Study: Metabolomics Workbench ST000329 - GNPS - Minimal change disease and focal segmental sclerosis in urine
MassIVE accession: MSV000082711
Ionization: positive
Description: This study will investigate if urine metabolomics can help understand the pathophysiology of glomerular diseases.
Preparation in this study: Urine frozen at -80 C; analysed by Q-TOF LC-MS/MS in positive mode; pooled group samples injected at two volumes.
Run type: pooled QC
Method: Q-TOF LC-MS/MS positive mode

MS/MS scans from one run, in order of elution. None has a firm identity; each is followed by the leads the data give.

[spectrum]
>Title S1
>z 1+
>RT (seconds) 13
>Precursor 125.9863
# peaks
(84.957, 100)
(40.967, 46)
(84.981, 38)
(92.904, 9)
Reads as inorganic or metal-containing ion.

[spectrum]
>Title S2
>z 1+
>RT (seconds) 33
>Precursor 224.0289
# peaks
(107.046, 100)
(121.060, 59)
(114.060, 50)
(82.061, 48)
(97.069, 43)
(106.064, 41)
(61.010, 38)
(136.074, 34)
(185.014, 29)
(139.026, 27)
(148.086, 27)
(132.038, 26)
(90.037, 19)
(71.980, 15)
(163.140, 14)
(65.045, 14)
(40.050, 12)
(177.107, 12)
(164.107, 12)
No formula scored well. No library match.

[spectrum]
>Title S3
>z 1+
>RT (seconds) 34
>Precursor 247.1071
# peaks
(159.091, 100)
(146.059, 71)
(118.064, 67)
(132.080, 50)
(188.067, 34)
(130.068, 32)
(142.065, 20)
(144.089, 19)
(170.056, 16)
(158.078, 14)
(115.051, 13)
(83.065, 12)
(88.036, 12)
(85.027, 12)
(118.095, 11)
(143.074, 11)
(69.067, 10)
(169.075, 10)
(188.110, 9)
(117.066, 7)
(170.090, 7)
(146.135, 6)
Neutral losses: C5H7NO3 to 118.064. By mass alone: 159.091 C10H11N2+, 142.065 C10H8N+, 132.080 C9H10N+, 85.027 C4H5O2+. Possible markers: 159.091 (tryptophan immonium). No formula scored well. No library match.

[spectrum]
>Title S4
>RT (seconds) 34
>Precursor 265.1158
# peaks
(130.050, 100) "C5H8NO3+"
(84.045, 84) "C4H6NO+"
(91.052, 79)
(195.085, 30)
(101.071, 18) "C4H9N2O+"
(149.118, 16)
(102.051, 13)
(130.108, 11)
(194.132, 11)
(84.085, 9)
(129.068, 9)
(181.102, 8)
(195.142, 8)
(196.871, 8)
(145.085, 8) "C7H13O3+"
(57.068, 8)
(146.064, 7)
(114.083, 7)
(91.099, 7)
(208.079, 7)
(219.881, 6)
(72.096, 6)
Best ion formula, uncertain: C11H18N2NaO4+. Class: Carboxylic acids and derivatives.

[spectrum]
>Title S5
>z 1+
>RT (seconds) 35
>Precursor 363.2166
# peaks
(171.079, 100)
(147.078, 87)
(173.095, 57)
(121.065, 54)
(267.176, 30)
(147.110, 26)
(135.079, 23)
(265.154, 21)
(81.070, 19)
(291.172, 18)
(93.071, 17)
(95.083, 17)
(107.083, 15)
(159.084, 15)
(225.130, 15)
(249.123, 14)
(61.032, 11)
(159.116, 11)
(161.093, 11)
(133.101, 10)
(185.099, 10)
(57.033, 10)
Best ion formula, uncertain: C21H31O5+. Another ion of the same compound would help confirm this.

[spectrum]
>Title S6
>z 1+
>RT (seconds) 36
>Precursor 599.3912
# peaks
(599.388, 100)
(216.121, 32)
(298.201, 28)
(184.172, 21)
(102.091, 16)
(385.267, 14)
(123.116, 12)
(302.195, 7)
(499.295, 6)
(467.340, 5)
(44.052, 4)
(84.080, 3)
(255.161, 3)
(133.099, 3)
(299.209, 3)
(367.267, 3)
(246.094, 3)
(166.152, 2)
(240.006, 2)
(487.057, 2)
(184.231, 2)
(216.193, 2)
By mass alone: 123.116 C9H15+, 102.091 C5H12NO+, 84.080 C5H10N+. No formula scored well. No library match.

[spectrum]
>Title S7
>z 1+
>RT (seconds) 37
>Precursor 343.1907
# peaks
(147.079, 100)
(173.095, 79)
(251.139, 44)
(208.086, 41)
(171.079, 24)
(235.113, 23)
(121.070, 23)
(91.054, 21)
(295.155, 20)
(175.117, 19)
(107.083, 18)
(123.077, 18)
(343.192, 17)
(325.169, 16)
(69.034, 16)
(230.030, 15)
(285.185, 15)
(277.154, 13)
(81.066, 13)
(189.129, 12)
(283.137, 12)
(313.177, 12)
Ion formula C21H27O4+; adduct and structure open. Some main peaks are unassigned, so the spectrum may be mixed.

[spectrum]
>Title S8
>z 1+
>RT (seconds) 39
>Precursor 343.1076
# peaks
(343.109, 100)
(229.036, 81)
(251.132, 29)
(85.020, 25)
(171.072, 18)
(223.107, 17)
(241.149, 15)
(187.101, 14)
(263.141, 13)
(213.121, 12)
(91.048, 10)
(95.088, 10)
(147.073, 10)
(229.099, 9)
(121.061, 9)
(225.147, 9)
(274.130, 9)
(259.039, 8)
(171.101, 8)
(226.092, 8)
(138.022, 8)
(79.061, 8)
Neutral losses: HPO3 to 263.141. No formula scored well. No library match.

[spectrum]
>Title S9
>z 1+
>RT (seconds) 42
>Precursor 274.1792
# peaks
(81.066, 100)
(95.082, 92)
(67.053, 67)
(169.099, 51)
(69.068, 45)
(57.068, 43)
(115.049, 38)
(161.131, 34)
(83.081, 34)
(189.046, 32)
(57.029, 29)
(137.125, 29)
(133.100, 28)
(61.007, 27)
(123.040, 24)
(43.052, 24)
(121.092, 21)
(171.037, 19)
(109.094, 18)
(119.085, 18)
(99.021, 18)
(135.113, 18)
Best ion formula, uncertain: C17H24NO2+. A better scan would help confirm this. Some main peaks are unassigned, so the spectrum may be mixed.

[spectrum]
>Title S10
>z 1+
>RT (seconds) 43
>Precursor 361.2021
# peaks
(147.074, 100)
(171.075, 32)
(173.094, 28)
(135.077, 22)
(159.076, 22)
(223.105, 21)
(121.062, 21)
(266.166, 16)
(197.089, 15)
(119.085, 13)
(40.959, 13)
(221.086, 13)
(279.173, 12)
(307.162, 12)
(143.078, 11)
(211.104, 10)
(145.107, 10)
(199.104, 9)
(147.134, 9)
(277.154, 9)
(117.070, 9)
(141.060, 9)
Ion formula C21H29O5+; adduct and structure open. Some main peaks are unassigned, so the spectrum may be mixed.

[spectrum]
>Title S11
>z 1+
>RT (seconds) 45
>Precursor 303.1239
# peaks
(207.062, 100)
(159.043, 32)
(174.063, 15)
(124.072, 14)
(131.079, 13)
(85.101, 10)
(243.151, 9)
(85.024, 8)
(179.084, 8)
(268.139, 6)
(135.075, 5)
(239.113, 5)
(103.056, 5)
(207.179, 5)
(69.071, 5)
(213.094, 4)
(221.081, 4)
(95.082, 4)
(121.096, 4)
Ion formula C17H19O5+; adduct and structure open. A better scan would help confirm this. Some main peaks are unassigned, so the spectrum may be mixed.

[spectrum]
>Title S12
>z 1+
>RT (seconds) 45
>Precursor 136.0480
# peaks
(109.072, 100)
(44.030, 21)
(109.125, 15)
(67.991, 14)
Best ion formula, uncertain: C4H7N3NaO+. Some main peaks are unassigned, so the spectrum may be mixed.

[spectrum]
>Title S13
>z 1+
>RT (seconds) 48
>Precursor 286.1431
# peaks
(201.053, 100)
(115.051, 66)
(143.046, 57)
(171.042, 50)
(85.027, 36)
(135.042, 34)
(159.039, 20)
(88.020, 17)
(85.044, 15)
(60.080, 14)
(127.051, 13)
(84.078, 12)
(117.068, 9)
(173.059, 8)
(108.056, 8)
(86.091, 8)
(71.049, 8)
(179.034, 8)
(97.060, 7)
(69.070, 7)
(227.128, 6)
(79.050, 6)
[M+H]+ of C17H19NO3; best candidate, uncertain: Piperine, O=C(C=CC=Cc1ccc2c(c1)OCO2)N1CCCCC1. Some main peaks are unassigned, so the spectrum may be mixed.

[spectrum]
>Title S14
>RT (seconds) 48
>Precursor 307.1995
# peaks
(122.093, 100) "C6H13NNa+"
(182.115, 84) "C8H17NNaO2+"
(135.075, 25) "C4H11N2O3+"
(105.064, 22)
(83.082, 20)
(164.103, 19)
(157.103, 19)
(247.080, 17)
(126.086, 14)
(209.029, 11)
(55.055, 10) "C4H7+"
(188.066, 10)
(70.062, 10)
(226.097, 9)
(109.080, 8)
(151.096, 8)
(135.939, 8)
(229.109, 8)
(95.085, 7) "C7H11+"
(136.109, 7) "C7H15NNa+"
(135.109, 6)
(122.155, 6)
Best ion formula, uncertain: C15H28N2NaO3+.

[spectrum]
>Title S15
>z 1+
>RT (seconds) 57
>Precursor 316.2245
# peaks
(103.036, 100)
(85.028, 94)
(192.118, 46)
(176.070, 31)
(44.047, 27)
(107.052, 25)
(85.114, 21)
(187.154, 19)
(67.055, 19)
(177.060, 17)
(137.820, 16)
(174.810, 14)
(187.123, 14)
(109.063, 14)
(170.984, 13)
Ion formula C18H31NNaO2+; adduct and structure open. Another ion of the same compound would help confirm this. Some main peaks are unassigned, so the spectrum may be mixed.

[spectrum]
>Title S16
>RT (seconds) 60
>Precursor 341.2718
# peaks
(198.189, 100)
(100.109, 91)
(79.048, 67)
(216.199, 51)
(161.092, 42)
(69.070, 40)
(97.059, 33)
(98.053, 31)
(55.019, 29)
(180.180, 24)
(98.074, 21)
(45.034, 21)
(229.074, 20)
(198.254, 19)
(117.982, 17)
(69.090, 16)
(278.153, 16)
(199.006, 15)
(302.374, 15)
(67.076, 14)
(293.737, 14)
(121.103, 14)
By mass alone: 45.034 C2H5O+. No formula scored well. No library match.

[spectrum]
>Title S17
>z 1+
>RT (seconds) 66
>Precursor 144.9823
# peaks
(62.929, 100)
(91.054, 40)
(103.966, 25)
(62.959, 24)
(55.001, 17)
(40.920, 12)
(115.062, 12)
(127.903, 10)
Reads as inorganic or metal-containing ion.

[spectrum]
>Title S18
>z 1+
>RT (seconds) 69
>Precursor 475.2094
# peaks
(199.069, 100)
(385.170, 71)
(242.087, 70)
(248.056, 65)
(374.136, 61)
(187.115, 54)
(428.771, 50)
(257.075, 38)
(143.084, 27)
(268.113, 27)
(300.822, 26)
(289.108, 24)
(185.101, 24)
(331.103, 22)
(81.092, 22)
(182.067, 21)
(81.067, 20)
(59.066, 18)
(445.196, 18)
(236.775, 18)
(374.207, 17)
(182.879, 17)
Neutral losses: CH2O to 445.196. No formula scored well. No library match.

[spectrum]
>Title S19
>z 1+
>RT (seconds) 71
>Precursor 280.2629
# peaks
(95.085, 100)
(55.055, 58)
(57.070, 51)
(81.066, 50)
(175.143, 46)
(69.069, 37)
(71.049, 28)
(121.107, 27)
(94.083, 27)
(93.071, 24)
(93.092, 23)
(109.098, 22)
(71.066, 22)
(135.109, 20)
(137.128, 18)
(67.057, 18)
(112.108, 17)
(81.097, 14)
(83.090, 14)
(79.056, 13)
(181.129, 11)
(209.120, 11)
Ion formula C18H34NO+; adduct and structure open. Some main peaks are unassigned, so the spectrum may be mixed.

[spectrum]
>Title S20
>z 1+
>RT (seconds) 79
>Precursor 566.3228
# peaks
(507.246, 100) "C25H41NaO7P+ (loss of C3H9N)"
(104.106, 88) "C5H14NO+"
(86.098, 10)
(507.421, 10)
(345.110, 9) "C15H22O7P+"
(463.222, 7)
(322.121, 6)
(433.784, 5)
(508.255, 4)
(464.170, 4)
Likely the lipid LPC 20:4 (C28H50NO7P, [M+Na]+).

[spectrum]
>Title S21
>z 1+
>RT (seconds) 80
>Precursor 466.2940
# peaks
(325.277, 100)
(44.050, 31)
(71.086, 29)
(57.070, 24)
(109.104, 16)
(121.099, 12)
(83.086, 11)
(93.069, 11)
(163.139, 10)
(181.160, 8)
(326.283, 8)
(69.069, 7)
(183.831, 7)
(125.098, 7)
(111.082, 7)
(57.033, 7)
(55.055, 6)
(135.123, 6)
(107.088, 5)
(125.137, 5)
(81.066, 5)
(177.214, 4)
Ion formula C22H45NO7P+; adduct and structure open.

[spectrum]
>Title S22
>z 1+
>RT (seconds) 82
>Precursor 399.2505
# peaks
(45.034, 100) "C2H5O+"
(114.067, 34)
(85.024, 27)
(199.078, 21)
(144.104, 15)
(74.993, 15)
(57.069, 14) "C4H9+ from *CCCC"
(289.244, 9)
(292.685, 7)
(278.205, 7)
(114.133, 7)
(75.962, 7)
(85.050, 7)
(325.692, 6)
(353.115, 6)
(160.972, 6)
(205.039, 6)
(306.705, 6)
(114.097, 6)
(397.087, 6)
(163.916, 6)
(144.189, 6)
[M+H]+ of C18H39O7P, probably Tri(butoxyethyl)phosphate, CCCCOCCOP(=O)(OCCOCCCC)OCCOCCCC.
Structure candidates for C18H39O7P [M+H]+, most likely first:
Tri(butoxyethyl)phosphate, CCCCOCCOP(=O)(OCCOCCCC)OCCOCCCC, p=0.75
none of these, p=0.25
